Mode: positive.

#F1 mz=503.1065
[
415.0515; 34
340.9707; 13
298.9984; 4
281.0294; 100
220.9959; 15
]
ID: Reads as siloxane background ion. A better scan would help confirm this. Estimated probability 0.93. RT 53.8 min.

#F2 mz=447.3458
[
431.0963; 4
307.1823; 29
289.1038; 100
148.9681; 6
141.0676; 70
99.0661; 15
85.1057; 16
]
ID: Ion formula probably C28H47O4+. Much of the strong signal is not assigned to this ion. RT 51.5 min.

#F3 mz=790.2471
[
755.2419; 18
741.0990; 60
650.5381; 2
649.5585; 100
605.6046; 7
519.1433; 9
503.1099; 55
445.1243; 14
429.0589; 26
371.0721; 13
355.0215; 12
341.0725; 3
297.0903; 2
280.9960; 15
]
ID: Reads as siloxane background ion. A better scan would help confirm this. Estimated probability 0.93. RT 52.3 min.

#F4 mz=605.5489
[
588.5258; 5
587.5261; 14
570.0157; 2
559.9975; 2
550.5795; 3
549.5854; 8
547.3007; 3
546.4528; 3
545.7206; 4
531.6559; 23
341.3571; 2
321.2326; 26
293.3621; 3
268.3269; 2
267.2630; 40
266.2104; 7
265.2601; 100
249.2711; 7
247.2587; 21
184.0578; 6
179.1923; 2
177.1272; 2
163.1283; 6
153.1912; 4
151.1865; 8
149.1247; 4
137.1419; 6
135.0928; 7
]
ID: Ion formula C39H73O4+; adduct and structure open. A better scan would help confirm this. RT 51.5 min.

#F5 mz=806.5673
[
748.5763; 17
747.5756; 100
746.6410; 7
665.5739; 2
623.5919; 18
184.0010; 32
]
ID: Ion formula probably C46H81NO8P+. RT 53.8 min.

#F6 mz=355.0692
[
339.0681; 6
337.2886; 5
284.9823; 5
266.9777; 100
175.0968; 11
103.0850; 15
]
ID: Reads as siloxane background ion. A better scan would help confirm this. Estimated probability 0.93. RT 53.0 min.

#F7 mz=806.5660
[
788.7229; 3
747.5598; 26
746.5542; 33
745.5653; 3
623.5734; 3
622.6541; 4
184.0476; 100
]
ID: Ion formula probably C46H81NO8P+. A better scan would help confirm this. Much of the strong signal is not assigned to this ion. RT 52.7 min.

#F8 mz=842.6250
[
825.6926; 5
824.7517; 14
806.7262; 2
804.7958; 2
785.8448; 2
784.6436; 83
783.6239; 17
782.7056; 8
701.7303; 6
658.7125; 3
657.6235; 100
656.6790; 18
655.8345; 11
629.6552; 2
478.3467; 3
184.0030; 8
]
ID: A weak lead: PS 41:1, C47H90NO10P, [M+H-H2O]+. RT 51.7 min.

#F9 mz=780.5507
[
780.5507; 33 (C42H80NNaO8P+ (precursor))
721.4775; 56 (C39H71NaO8P+)
597.4842; 100
575.5029; 30
465.2371; 3
184.0730; 18
146.9817; 63 (C2H5NaO4P+)
]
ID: C42H80NNaO8P+; most likely C42H80NO8P as [M+Na]+. No structure assigned. Class: Glycerophospholipids. Estimated probability 0.83. RT 52.3 min.

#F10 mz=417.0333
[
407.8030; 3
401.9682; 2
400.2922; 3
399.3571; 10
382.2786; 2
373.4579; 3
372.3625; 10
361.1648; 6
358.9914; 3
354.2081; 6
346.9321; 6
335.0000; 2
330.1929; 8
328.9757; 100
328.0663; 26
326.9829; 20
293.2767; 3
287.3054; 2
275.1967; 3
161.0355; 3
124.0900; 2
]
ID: Ion formula probably C23H14O4PS+. A better scan would help confirm this. Much of the strong signal is not assigned to this ion. RT 53.9 min.

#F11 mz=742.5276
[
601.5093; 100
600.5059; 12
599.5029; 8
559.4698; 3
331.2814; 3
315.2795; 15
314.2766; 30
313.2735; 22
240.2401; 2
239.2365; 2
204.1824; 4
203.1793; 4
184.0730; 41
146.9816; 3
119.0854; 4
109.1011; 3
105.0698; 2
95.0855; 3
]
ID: Ion formula probably C41H75NO8P+. The selected precursor is its M+2 isotope peak. Estimated probability 0.88. RT 52.0 min.

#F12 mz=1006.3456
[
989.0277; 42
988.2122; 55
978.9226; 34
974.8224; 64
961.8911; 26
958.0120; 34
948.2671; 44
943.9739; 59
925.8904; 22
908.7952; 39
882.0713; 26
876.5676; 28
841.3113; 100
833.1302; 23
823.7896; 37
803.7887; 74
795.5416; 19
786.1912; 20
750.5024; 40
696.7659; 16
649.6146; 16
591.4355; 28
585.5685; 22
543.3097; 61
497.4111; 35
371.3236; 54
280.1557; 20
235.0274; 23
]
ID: Ion formula probably C37H67N7O17P3S+. A better scan would help confirm this. Much of the strong signal is not assigned to this ion. RT 52.9 min.

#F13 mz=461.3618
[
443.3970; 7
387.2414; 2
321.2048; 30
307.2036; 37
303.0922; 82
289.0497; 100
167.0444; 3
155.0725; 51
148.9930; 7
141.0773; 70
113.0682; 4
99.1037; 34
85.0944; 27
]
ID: Ion formula probably C29H49O4+. A better scan would help confirm this. Much of the strong signal is not assigned to this ion. RT 53.1 min.

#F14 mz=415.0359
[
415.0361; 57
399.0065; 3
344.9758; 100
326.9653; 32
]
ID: Reads as inorganic or metal-containing ion. Estimated probability 0.80. RT 53.8 min.

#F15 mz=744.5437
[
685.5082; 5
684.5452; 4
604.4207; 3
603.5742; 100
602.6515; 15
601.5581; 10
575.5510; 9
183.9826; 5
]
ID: Ion formula probably C41H77NO8P+. The selected precursor is its M+2 isotope peak. RT 53.1 min.

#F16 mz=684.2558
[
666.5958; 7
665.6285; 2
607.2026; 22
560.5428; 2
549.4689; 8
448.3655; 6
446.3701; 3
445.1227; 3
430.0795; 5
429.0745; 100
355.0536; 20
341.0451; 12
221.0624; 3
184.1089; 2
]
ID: Reads as siloxane background ion. A better scan would help confirm this. Estimated probability 0.93. RT 51.4 min.

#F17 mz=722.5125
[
704.5663; 19
364.8517; 6
364.2410; 100
362.2695; 7 (C22H36NO3+)
359.2752; 33
184.0228; 4
]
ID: Ion formula C41H73NO7P+; adduct and structure open. Class: Glycerophospholipids. A better scan would help confirm this. Estimated probability 0.98. RT 51.8 min.

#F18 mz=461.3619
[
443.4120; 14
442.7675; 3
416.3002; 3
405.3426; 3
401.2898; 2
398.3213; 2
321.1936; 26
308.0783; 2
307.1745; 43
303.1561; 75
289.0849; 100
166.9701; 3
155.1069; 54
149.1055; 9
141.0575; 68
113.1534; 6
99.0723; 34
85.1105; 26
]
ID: Ion formula probably C29H49O4+. A better scan would help confirm this. Much of the strong signal is not assigned to this ion. RT 51.0 min.

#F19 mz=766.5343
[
625.5173; 100
356.2940; 4
339.2893; 32 (C21H39O3+)
313.2737; 5 (C19H37O3+)
265.2523; 5 (C18H33O+)
239.2366; 5 (C16H31O+)
203.1791; 6 (C15H23+)
201.1637; 3
184.0731; 91 (C5H15NO4P+)
171.1165; 3
161.1323; 3
159.1168; 3
147.1168; 4
145.1011; 6 (C11H13+)
135.1168; 6 (C10H15+)
133.1011; 7 (C10H13+)
131.0854; 9 (C10H11+)
123.1167; 6 (C9H15+)
121.1012; 8 (C9H13+)
119.0854; 10 (C9H11+)
117.0699; 6 (C9H9+)
109.1012; 10 (C8H13+)
107.0855; 6 (C8H11+)
105.0699; 8 (C8H9+)
97.1013; 5 (C7H13+)
95.0856; 17 (C7H11+)
93.0699; 7 (C7H9+)
91.0543; 9 (C7H7+)
]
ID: Ion formula C43H77NO8P+; adduct and structure open. Class: Glycerophospholipids. Estimated probability 0.99. RT 52.4 min.

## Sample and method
Organism or sample type: Mus musculus
Instrument: LTQ Orbitrap Velos Pro
Material: lung
Method: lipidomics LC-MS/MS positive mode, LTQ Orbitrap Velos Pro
Time: 2 days
Project: Mouse lung lipidomics response to a wild type infectious clone of H7N9 Influenza virus and mutants
